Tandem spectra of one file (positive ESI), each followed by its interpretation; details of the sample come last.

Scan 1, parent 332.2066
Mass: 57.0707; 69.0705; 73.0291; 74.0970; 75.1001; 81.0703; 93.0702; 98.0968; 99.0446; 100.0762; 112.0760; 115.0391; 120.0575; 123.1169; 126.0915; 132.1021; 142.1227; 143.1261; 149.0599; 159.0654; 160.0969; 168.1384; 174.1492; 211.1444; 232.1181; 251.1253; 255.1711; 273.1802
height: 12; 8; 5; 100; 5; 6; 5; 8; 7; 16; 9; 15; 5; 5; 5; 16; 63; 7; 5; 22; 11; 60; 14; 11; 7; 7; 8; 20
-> Likely formula C16H29NO6 ([M+H]+, ion C16H30NO6+). Estimated probability 0.77. Observed at 219 s.
Peaks:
57.0707 C4H9+
69.0705 C5H9+
73.0291 C3H5O2+
74.0970 C4H12N+
81.0703 C6H9+
93.0702 C7H9+
98.0968 C6H12N+
99.0446 C5H7O2+
100.0762 C5H10NO+
112.0760 C6H10NO+
115.0391 C5H7O3+
123.1169 C9H15+
126.0915 C7H12NO+
132.1021 C6H14NO2+
142.1227 C8H16NO+
149.0599 C9H9O2+
159.0654 C7H11O4+
160.0969 C7H14NO3+
168.1384 C10H18NO+
174.1492 C9H20NO2+
232.1181 C10H18NO5+

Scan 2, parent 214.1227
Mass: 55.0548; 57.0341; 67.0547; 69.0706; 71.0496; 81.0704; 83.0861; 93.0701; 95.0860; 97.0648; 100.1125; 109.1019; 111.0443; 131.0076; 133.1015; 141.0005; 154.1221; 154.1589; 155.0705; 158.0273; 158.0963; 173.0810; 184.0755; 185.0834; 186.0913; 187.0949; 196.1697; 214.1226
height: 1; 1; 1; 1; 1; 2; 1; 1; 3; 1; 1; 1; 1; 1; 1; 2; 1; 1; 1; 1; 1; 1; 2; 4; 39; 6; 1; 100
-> Likely formula C14H15NO ([M+H]+, ion C14H16NO+). Estimated probability 0.90. Observed at 194 s.
Peaks:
81.0704 C6H9+
95.0860 C7H11+
184.0755 C12H10NO+
185.0834 C12H11NO+•
186.0913 C12H12NO+
214.1226 C14H16NO+ (precursor)

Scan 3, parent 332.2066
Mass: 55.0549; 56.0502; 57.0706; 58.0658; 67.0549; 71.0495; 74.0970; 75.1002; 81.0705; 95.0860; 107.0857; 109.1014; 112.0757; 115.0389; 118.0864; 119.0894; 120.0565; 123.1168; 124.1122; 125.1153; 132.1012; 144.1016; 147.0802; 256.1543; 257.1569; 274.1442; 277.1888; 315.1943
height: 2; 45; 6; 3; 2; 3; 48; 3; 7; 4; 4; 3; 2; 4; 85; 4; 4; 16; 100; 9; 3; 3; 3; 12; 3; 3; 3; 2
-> Likely formula C16H29NO6 ([M+H]+, ion C16H30NO6+). Estimated probability 0.81. Observed at 228 s.
Peaks:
56.0502 C3H6N+
57.0706 C4H9+
74.0970 C4H12N+
81.0705 C6H9+
95.0860 C7H11+
118.0864 C5H12NO2+
123.1168 C9H15+
124.1122 C8H14N+
256.1543 C13H22NO4+

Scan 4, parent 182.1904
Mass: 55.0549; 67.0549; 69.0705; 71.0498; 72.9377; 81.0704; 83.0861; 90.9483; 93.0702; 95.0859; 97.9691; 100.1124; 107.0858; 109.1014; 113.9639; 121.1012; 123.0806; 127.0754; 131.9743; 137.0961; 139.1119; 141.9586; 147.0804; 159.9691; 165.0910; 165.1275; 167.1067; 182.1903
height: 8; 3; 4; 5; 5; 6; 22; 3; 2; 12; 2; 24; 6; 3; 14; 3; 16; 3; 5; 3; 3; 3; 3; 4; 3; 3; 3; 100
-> Composition C12H24N+; not identified further. Observed at 221 s.

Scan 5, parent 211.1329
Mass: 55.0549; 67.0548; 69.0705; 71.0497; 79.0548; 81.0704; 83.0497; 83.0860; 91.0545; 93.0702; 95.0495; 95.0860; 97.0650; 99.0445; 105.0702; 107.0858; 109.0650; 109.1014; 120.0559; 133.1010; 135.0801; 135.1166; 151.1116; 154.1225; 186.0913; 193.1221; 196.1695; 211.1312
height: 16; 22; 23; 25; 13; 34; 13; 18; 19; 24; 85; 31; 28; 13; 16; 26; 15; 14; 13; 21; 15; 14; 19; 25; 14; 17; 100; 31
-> Likely formula C12H18O3 ([M+H]+, ion C12H19O3+). Estimated probability 0.94. Observed at 222 s.
Candidates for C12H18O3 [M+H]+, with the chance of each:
Jasmonic acid, CCC=CCC1C(=O)CCC1CC(=O)O, p=12%
something else, p=88%
Peaks:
55.0549 C4H7+
67.0548 C5H7+
69.0705 C5H9+
71.0497 C4H7O+
79.0548 C6H7+
81.0704 C6H9+
83.0497 C5H7O+
83.0860 C6H11+
91.0545 C7H7+
93.0702 C7H9+
95.0495 C6H7O+
95.0860 C7H11+
97.0650 C6H9O+
99.0445 C5H7O2+
105.0702 C8H9+
107.0858 C8H11+
109.0650 C7H9O+
109.1014 C8H13+
133.1010 C10H13+
135.0801 C9H11O+
135.1166 C10H15+
151.1116 C10H15O+
193.1221 C12H17O2+
211.1312 C12H19O3+ (precursor)

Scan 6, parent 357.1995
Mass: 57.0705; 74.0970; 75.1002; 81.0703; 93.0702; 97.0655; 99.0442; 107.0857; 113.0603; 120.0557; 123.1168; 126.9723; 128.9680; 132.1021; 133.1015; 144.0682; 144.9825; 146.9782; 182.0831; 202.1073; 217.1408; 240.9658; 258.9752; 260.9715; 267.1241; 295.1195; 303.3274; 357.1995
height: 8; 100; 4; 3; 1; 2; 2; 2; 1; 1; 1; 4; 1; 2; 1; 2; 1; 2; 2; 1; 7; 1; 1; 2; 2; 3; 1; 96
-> Ranked ion formulas (unconfirmed): C21H29N2OS+ 0.56. The first would be C21H28N2OS as [M+H]+. Under C21H29N2OS+: peaks explained: 74.0970 C4H12N+, 57.0705 C4H9+. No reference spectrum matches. Observed at 217 s.

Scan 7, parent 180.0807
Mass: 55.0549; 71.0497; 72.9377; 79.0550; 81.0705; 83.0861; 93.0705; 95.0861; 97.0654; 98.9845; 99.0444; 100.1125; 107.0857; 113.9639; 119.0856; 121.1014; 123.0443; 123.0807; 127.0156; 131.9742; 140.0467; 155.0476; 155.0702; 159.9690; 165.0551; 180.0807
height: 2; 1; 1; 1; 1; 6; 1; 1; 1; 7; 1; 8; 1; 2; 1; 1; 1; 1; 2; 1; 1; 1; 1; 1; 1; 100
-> Small ions: 100.1125 C6H14N+, 83.0861 C6H11+, 71.0497 C4H7O+. No formula scored well. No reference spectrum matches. Observed at 192 s.

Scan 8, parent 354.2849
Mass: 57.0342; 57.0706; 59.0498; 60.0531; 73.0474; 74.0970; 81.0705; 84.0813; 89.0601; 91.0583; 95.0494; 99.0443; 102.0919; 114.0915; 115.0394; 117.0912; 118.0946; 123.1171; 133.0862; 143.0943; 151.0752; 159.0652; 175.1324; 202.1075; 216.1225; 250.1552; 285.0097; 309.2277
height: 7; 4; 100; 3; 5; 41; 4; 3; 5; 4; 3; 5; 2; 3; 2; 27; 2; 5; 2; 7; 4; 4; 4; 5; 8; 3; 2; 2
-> Tentative composition C17H40NO6+. A better scan would help confirm this. Estimated probability 0.89. Observed at 198 s.
Peaks:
57.0342 C3H5O+
57.0706 C4H9+
59.0498 C3H7O+
89.0601 C4H9O2+
99.0443 C5H7O2+
117.0912 C6H13O2+
123.1171 C9H15+
151.0752 C9H11O2+

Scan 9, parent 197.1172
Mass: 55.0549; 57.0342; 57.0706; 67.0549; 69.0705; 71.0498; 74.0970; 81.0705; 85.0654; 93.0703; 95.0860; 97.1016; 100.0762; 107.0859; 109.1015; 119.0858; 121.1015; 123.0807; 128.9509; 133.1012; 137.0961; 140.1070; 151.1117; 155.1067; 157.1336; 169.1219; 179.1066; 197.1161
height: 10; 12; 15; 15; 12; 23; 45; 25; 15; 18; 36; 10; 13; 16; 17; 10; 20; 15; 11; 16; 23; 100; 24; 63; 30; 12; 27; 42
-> Likely formula C11H16O3 ([M+H]+, ion C11H17O3+). Estimated probability 0.71. Observed at 204 s.
Peaks:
55.0549 C4H7+
57.0342 C3H5O+
57.0706 C4H9+
67.0549 C5H7+
69.0705 C5H9+
71.0498 C4H7O+
81.0705 C6H9+
85.0654 C5H9O+
93.0703 C7H9+
95.0860 C7H11+
97.1016 C7H13+
107.0859 C8H11+
109.1015 C8H13+
119.0858 C9H11+
121.1015 C9H13+
123.0807 C8H11O+
133.1012 C10H13+
137.0961 C9H13O+
151.1117 C10H15O+
155.1067 C9H15O2+
179.1066 C11H15O2+
197.1161 C11H17O3+ (precursor)

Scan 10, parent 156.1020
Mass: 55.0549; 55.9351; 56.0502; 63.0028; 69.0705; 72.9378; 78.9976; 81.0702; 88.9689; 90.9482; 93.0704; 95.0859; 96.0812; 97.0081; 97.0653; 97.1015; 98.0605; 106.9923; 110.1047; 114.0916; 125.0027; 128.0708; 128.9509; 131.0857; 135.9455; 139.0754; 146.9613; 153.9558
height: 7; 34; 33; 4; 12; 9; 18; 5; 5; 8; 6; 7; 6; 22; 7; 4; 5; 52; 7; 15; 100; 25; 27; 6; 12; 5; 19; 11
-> Likely formula C8H13NO2 ([M+H]+, ion C8H14NO2+). Some main peaks are unassigned, so the spectrum may be mixed. Observed at 194 s.

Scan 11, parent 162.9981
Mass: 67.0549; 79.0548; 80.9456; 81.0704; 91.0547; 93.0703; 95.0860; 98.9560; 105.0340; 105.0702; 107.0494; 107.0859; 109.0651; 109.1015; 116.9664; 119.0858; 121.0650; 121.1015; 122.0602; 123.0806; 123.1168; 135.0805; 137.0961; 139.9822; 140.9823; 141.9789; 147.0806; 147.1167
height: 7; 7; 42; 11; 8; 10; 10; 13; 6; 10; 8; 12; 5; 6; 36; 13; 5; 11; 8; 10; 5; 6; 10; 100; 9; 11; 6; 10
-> Likely inorganic or metal-containing ion. A better scan would help confirm this. Estimated probability 0.78. Observed at 201 s.

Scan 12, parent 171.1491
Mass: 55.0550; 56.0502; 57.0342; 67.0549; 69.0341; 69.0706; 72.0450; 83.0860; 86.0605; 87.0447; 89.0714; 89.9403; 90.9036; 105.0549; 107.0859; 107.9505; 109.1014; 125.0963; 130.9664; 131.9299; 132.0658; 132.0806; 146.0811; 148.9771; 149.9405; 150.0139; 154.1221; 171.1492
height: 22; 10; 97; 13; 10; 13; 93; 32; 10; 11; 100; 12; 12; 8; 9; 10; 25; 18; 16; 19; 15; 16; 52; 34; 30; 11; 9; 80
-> Likely formula C9H18N2O ([M+H]+, ion C9H19N2O+). Estimated probability 0.80. Observed at 197 s.
Peaks:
55.0550 C4H7+
56.0502 C3H6N+
57.0342 C3H5O+
67.0549 C5H7+
69.0341 C4H5O+
69.0706 C5H9+
72.0450 C3H6NO+
83.0860 C6H11+
86.0605 C4H8NO+
89.0714 C3H9N2O+
107.0859 C8H11+
109.1014 C8H13+
125.0963 C8H13O+
171.1492 C9H19N2O+ (precursor)

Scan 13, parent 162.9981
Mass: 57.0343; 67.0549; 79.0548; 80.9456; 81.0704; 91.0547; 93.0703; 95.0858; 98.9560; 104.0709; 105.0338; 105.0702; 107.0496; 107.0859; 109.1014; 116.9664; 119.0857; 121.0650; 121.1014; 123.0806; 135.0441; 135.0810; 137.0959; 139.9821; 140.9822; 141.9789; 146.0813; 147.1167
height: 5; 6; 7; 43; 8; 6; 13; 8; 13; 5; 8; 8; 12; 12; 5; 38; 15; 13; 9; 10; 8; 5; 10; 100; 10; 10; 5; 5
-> Likely inorganic or metal-containing ion. A better scan would help confirm this. Estimated probability 0.78. Observed at 207 s.

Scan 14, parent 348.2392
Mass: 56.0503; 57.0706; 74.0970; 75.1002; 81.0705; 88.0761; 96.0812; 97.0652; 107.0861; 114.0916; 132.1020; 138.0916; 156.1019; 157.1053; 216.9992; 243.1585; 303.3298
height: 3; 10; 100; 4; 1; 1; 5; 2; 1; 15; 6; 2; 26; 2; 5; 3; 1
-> Small ions: 132.1020 C6H14NO2+, 114.0916 C6H12NO+, 74.0970 C4H12N+. No formula scored well. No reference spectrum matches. Observed at 226 s.

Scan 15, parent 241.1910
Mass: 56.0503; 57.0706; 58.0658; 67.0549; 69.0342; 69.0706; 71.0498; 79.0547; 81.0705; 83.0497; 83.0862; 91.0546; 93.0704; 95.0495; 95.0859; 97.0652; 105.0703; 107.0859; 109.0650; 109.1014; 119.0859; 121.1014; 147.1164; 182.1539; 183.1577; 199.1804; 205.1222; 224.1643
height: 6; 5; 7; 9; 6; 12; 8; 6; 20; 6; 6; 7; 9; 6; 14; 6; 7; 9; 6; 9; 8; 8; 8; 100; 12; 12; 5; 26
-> Tentative composition C13H25N2O2+. Estimated probability 0.77. Observed at 193 s.
Peaks:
56.0503 C3H6N+
57.0706 C4H9+
58.0658 C3H8N+
67.0549 C5H7+
69.0342 C4H5O+
69.0706 C5H9+
71.0498 C4H7O+
79.0547 C6H7+
81.0705 C6H9+
83.0497 C5H7O+
83.0862 C6H11+
91.0546 C7H7+
93.0704 C7H9+
95.0495 C6H7O+
95.0859 C7H11+
97.0652 C6H9O+
105.0703 C8H9+
107.0859 C8H11+
109.0650 C7H9O+
109.1014 C8H13+
119.0859 C9H11+
121.1014 C9H13+
147.1164 C11H15+
182.1539 C11H20NO+
199.1804 C11H23N2O+
224.1643 C13H22NO2+

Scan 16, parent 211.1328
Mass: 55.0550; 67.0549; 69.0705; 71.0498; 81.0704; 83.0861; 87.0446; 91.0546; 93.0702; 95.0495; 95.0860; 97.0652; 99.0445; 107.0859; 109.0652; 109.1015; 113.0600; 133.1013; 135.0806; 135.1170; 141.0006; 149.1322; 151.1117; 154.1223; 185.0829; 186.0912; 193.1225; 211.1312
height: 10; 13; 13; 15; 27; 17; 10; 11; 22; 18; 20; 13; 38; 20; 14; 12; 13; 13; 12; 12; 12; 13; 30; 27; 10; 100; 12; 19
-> Likely formula C12H18O3 ([M+H]+, ion C12H19O3+). Estimated probability 0.84. Observed at 206 s.
Candidates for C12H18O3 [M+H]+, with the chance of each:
Jasmonic acid, CCC=CCC1C(=O)CCC1CC(=O)O, p=16%
[(2E,5Z,7E)-9-hydroxy-7-methylnona-2,5,7-trienyl] acetate, CC(=O)OCC=CCC=CC(C)=CCO, p=4%
something else, p=80%
Peaks:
55.0550 C4H7+
67.0549 C5H7+
69.0705 C5H9+
71.0498 C4H7O+
81.0704 C6H9+
83.0861 C6H11+
87.0446 C4H7O2+
91.0546 C7H7+
93.0702 C7H9+
95.0495 C6H7O+
95.0860 C7H11+
97.0652 C6H9O+
99.0445 C5H7O2+
107.0859 C8H11+
109.0652 C7H9O+
109.1015 C8H13+
113.0600 C6H9O2+
133.1013 C10H13+
135.0806 C9H11O+
135.1170 C10H15+
149.1322 C11H17+
151.1117 C10H15O+
193.1225 C12H17O2+
211.1312 C12H19O3+ (precursor)

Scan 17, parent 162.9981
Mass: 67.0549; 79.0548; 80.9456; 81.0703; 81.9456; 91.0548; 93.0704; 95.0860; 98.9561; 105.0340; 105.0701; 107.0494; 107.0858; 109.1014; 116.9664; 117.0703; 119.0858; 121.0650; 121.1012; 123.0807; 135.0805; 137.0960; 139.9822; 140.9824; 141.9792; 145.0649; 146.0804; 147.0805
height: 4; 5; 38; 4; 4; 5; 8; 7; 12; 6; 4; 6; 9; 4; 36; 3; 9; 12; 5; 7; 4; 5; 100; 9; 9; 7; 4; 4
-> Likely inorganic or metal-containing ion. A better scan would help confirm this. Estimated probability 0.78. Observed at 219 s.

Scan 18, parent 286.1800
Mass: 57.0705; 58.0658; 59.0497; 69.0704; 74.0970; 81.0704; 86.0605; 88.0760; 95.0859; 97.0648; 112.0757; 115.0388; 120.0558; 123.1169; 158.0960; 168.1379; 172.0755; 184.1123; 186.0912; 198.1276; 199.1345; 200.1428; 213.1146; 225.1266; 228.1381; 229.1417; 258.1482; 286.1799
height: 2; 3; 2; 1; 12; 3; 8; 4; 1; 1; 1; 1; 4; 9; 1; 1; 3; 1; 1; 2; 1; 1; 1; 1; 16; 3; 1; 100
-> Likely formula C18H23NO2 ([M+H]+, ion C18H24NO2+). Estimated probability 0.78. Observed at 224 s.
Peaks:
57.0705 C4H9+
58.0658 C3H8N+
59.0497 C3H7O+
69.0704 C5H9+
74.0970 C4H12N+
81.0704 C6H9+
86.0605 C4H8NO+
88.0760 C4H10NO+
95.0859 C7H11+
97.0648 C6H9O+
112.0757 C6H10NO+
123.1169 C9H15+
158.0960 C11H12N+
168.1379 C10H18NO+
172.0755 C11H10NO+
184.1123 C13H14N+
186.0912 C12H12NO+
198.1276 C14H16N+
228.1381 C15H18NO+
286.1799 C18H24NO2+ (precursor)

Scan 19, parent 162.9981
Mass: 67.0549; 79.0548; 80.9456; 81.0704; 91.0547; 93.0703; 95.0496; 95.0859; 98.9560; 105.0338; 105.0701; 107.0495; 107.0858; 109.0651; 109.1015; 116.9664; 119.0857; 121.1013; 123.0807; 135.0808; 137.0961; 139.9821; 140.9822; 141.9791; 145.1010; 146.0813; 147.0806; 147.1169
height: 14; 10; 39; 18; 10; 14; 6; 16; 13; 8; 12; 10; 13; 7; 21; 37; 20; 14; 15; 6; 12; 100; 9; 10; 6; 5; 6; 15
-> Likely inorganic or metal-containing ion. A better scan would help confirm this. Estimated probability 0.78. Observed at 195 s.

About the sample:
Source given for the study: environmental samples
MS platform: Q Exactive HF
Study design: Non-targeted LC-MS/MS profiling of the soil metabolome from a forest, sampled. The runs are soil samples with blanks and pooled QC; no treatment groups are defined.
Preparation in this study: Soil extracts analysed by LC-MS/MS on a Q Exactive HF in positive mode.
This injection: material: forest soil; method: positive mode LC-MS/MS, Q Exactive HF; setting: forest
Project: Tuebingen Forest Soil Meta-Metabolome
Keywords: Soil, Meta-Metabolome
Repository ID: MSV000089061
